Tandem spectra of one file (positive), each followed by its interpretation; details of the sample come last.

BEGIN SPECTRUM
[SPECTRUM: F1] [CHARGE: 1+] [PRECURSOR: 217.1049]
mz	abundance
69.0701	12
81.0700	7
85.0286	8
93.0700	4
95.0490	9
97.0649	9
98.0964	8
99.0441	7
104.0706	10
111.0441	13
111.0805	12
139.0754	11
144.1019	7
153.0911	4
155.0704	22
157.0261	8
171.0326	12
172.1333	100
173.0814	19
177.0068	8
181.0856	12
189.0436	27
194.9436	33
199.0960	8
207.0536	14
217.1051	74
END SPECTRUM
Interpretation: Best ion formula, uncertain: C9H14N4NaO+. This scan alone may not settle the call. Much of the strong signal is not assigned to this ion. Eluted at 54 s.

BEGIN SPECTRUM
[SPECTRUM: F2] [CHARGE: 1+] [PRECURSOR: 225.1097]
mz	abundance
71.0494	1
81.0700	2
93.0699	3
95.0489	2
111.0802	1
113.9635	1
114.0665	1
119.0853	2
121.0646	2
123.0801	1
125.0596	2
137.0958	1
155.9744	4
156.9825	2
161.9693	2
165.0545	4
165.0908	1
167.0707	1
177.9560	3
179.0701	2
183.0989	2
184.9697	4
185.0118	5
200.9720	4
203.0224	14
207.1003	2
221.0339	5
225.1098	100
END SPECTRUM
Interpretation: C10H18NaO4+; most likely C10H18O4 as [M+Na]+. No structure assigned. Eluted at 54 s.

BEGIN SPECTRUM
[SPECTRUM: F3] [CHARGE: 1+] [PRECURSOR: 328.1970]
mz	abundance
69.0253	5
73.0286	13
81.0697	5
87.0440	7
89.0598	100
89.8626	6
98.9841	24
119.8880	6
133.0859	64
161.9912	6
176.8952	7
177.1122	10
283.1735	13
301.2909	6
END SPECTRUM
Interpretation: Tentatively O=COCCOCCOCCOCCOCCOCCO or a related isomer (C13H26O8, [M+NH4]+). Estimated probability 0.52. Eluted at 54 s.
Assigned peaks: 73.0286 C3H5O2+ | 81.0697 C6H9+ | 87.0440 C4H7O2+ | 89.0598 C4H9O2+ | 133.0859 C6H13O3+ | 177.1122 C8H17O4+ | 283.1735 C12H27O7+ (CH3NO lost)
Candidates for C13H26O8 [M+NH4]+, with the chance of each: O=COCCOCCOCCOCCOCCOCCO: 0.37 | other: 0.63

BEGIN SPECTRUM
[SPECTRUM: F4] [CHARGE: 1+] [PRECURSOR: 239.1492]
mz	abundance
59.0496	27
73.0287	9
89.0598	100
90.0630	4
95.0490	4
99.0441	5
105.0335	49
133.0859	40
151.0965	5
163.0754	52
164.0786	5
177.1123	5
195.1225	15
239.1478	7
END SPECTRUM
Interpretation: [M+H]+ of C10H22O6; probably pentaethylene glycol, OCCOCCOCCOCCOCCO or a near isomer. Class: Organooxygen compounds. Estimated probability 0.72. Eluted at 55 s.
Assigned peaks: 59.0496 C3H7O+ | 73.0287 C3H5O2+ | 89.0598 C4H9O2+ | 95.0490 C6H7O+ | 99.0441 C5H7O2+ | 105.0335 C7H5O+ | 133.0859 C6H13O3+ | 151.0965 C6H15O4+ (C4H8O2 lost) | 177.1123 C8H17O4+ (C2H6O2 lost) | 195.1225 C8H19O5+ (C2H4O lost) | 239.1478 C10H23O6+ precursor
Candidates for C10H22O6 [M+H]+, with the chance of each: pentaethylene glycol, OCCOCCOCCOCCOCCO: 0.45 | other: 0.55

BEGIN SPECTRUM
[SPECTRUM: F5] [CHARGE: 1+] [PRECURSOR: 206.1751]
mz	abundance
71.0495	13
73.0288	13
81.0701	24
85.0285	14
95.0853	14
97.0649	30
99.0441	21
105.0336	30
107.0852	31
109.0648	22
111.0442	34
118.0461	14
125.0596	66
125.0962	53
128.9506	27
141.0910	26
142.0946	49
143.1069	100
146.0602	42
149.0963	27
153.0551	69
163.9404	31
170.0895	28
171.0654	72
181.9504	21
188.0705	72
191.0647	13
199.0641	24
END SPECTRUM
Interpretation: C10H24NO3+; most likely C10H20O3 as [M+NH4]+. No structure assigned. Much of the strong signal is not assigned to this ion. Eluted at 55 s.

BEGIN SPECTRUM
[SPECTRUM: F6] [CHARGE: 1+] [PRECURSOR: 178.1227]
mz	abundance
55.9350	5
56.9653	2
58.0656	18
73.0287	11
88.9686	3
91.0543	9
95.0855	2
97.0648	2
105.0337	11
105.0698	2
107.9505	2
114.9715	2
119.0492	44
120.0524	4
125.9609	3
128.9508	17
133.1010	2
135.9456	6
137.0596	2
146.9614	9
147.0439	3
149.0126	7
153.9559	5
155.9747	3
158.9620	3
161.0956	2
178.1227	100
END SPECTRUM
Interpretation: C11H16NO+; most likely C11H16NO as [M]+. No structure assigned. Estimated probability 0.82. Eluted at 56 s.
Assigned peaks: 58.0656 C3H8N+ | 91.0543 C7H7+ (C4H9NO lost) | 95.0855 C7H11+ (C4H5NO lost) | 97.0648 C6H9O+ (C5H7N lost) | 105.0337 C7H5O+ (C4H11N lost) | 105.0698 C8H9+ (C3H7NO lost) | 119.0492 C8H7O+ (C3H9N lost) | 133.1010 C10H13+ (CH3NO lost) | 161.0956 C11H13O+ (NH3 lost) | 178.1227 C11H16NO+ precursor
Candidates for C11H16NO [M]+, with the chance of each: trimethyl(phenacyl)azanium, C[N+](C)(C)CC(=O)c1ccccc1: 0.51 | other: 0.49

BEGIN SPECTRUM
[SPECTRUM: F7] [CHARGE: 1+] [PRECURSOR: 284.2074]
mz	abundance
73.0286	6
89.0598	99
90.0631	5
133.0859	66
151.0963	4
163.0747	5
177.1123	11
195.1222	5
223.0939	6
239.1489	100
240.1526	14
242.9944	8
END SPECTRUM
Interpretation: Tentatively 3,6,9,12,15-Pentaoxaheptadecan-1-ol, CCOCCOCCOCCOCCOCCO (C12H26O6, [M+NH4]+). Class: Organooxygen compounds. Estimated probability 0.55. Eluted at 56 s.
Assigned peaks: 73.0286 C3H5O2+ | 89.0598 C4H9O2+ | 133.0859 C6H13O3+ | 151.0963 C6H15O4+ | 195.1222 C8H19O5+ (C4H11NO lost) | 239.1489 C10H23O6+ (C2H7N lost)
Candidates for C12H26O6 [M+NH4]+, with the chance of each: 3,6,9,12,15-Pentaoxaheptadecan-1-ol, CCOCCOCCOCCOCCOCCO: 0.55 | other: 0.45

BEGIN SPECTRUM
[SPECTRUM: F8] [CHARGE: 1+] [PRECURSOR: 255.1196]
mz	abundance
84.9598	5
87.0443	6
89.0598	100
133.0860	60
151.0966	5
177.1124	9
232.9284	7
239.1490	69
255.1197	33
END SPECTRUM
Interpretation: C11H20NaO5+; most likely C11H20O5 as [M+Na]+. No structure assigned. This scan alone may not settle the call. Estimated probability 0.73. Eluted at 56 s.
Assigned peaks: 87.0443 C4H7O2+ | 89.0598 C4H9O2+ | 133.0860 C6H13O3+ | 151.0966 C6H15O4+ | 177.1124 C8H17O4+ (C3H3NaO lost) | 255.1197 C11H20NaO5+ precursor

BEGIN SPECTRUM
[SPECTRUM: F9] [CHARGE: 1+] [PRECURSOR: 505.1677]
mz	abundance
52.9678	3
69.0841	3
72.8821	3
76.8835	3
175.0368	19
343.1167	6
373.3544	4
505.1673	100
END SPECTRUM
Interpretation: C23H30NaO11+; most likely C23H30O11 as [M+Na]+. No structure assigned. This scan alone may not settle the call. Estimated probability 0.82. Eluted at 57 s.
Assigned peaks: 175.0368 C8H8NaO3+ | 505.1673 C23H30NaO11+ precursor
Candidates for C23H30O11 [M+Na]+, with the chance of each: COc1cc(C(CO)C(O)c2ccc(OC3OC(CO)C(O)C(O)C3O)c(OC)c2)ccc1O: 0.12 | other: 0.88

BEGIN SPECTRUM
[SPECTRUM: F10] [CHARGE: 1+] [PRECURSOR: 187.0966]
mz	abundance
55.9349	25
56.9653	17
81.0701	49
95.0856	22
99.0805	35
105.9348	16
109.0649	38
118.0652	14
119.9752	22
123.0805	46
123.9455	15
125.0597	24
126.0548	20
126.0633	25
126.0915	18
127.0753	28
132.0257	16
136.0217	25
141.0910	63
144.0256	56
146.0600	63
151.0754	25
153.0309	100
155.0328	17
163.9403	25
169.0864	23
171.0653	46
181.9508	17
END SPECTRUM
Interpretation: C9H15O4+; most likely C9H14O4 as [M+H]+. No structure assigned. Much of the strong signal is not assigned to this ion. Eluted at 57 s.

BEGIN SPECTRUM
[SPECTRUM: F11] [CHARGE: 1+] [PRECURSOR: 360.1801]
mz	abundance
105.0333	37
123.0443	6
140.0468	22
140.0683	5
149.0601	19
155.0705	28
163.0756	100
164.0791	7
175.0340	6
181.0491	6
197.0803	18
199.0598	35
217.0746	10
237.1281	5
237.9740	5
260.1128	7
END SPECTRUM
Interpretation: Best ion formula, uncertain: C20H26NO5+. Estimated probability 0.81. Eluted at 58 s.
Assigned peaks: 105.0333 C7H5O+ | 123.0443 C7H7O2+ | 149.0601 C9H9O2+ | 155.0705 C8H11O3+ | 163.0756 C10H11O2+ | 181.0491 C9H9O4+ | 197.0803 C10H13O4+ | 199.0598 C9H11O5+ | 237.1281 C17H17O+
Candidates for C20H22O5 [M+NH4]+, with the chance of each: Di(propylene glycol) dibenzoate, CC(COCC(C)OC(=O)c1ccccc1)OC(=O)c1ccccc1: 0.31 | 2-(2-benzoyloxypropoxy)propyl benzoate, CC(COC(=O)c1ccccc1)OCC(C)OC(=O)c1ccccc1: 0.10 | 3-(3-benzoyloxypropoxy)propyl benzoate, O=C(OCCCOCCCOC(=O)c1ccccc1)c1ccccc1: 0.09 | 2-(1-benzoyloxypropan-2-yloxy)propyl benzoate, CC(COC(=O)c1ccccc1)OC(C)COC(=O)c1ccccc1: 0.04 | other: 0.46

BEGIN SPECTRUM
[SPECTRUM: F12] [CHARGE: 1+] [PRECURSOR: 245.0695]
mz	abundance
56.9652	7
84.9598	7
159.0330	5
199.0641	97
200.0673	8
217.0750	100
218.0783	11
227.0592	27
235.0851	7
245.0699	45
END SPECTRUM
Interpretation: Likely metal adduct ion. Estimated probability 0.85. Eluted at 58 s.

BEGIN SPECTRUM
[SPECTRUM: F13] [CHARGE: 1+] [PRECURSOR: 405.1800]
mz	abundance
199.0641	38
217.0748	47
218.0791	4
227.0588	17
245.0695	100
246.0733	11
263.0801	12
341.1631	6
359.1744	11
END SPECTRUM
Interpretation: Tentative formulas, best first: C16H29N4O6S+ (96% of fragment height). Losses from the precursor: CH2O2 to 359.1744. Eluted at 58 s.

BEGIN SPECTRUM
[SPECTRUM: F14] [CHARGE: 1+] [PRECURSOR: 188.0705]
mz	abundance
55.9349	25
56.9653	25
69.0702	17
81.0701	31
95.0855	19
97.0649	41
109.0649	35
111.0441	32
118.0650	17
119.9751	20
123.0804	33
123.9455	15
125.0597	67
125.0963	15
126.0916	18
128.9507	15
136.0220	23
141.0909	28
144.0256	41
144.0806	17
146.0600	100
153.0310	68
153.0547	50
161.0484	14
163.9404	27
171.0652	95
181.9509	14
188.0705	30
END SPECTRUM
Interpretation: Best ion formula, uncertain: C11H10NO2+. Much of the strong signal is not assigned to this ion. Eluted at 59 s.

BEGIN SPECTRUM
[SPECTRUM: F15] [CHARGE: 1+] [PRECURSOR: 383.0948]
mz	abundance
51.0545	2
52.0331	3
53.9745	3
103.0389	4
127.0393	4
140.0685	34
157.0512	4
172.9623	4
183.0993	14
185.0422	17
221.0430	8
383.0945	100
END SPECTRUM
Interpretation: C15H20NaO10+; most likely C15H20O10 as [M+Na]+. No structure assigned. Estimated probability 0.93. Eluted at 59 s.
Assigned peaks: 103.0389 C4H7O3+ | 127.0393 C6H7O3+ | 183.0993 C8H16NaO3+ | 185.0422 C6H10NaO5+ | 221.0430 C9H10NaO5+ | 383.0945 C15H20NaO10+ precursor
Candidates for C15H20O10 [M+Na]+, with the chance of each: Glucosyringic acid, COc1cc(C(=O)O)cc(OC)c1OC1OC(CO)C(O)C(O)C1O: 0.06 | Benzoic acid + 1O, 2MeO, O-Hex, COc1cc(C(=O)OC2OC(CO)C(O)C(O)C2O)cc(OC)c1O: 0.04 | other: 0.90

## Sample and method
Sample origin: Homo sapiens
Instrument: Q Exactive
Sample metadata: material: oral cavity swab; method: C18 reverse phase, positive ESI, Q Exactive; time: day 3; extract: ethanol-water (9:1)
MassIVE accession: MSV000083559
